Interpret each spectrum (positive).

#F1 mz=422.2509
STRONG (over 25%):
362.2295 [C19H33NNaO4+ (loss of C2H4O2)] 422.2495 [C21H37NNaO6+ (precursor)]
WEAK (up to 25%):
57.0702 [C4H9+] 69.0699 [C5H9+] 81.0698 [C6H9+] 83.0854 [C6H11+] 93.0698 [C7H9+] 95.0855 [C7H11+] 99.0803 [C6H11O+] 107.0489 [C7H7O+] 107.0854 [C8H11+] 109.1010 [C8H13+] 121.1010 [C9H13+] 123.1165 [C9H15+] 133.0646 [C9H9O+] 134.0963 [C9H12N+] 135.0802 [C9H11O+] 135.0999 135.1164 [C10H15+] 140.0343 [C6H6NO3+] 145.0993 147.1165 [C11H15+] 161.1320 [C12H17+] 173.0967 [C12H13O+] 187.0749 [C12H11O2+] 225.1276 [C16H17O+] 227.1420 [C16H19O+] 237.1268 239.1422 263.1420 272.0800 281.1541 [C19H21O2+] 363.2327 402.6734 405.2803 419.2211
Tentative composition C21H37NNaO6+. This ion alone may not settle the call. Confidence 0.89. It comes off at 411 s.

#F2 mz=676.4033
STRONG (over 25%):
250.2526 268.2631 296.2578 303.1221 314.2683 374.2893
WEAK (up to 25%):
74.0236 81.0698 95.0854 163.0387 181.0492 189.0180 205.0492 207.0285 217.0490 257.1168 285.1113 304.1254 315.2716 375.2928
Low-mass fragments fit 81.0698 C6H9+, 74.0236 C2H4NO2+. Formula candidates: C37H58NO10+ 0.31. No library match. It comes off at 405 s.

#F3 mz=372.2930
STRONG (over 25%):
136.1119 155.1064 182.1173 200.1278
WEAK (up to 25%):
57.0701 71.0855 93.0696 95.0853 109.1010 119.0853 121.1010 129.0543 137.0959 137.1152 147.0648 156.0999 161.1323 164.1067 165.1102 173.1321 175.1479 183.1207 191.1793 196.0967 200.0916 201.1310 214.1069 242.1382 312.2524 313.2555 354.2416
Tentative composition C20H39N2O4+. What was isolated is the M+1 isotope of that ion. Confidence 0.77. It comes off at 446 s.

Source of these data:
Source: Alternaria
Instrument: Q Exactive
Method: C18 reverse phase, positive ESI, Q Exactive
Extract: ethyl acetate
Material: fungal culture extract
Time: 3 weeks
Study: Chemical and Genetic Fungal Diversity
Repository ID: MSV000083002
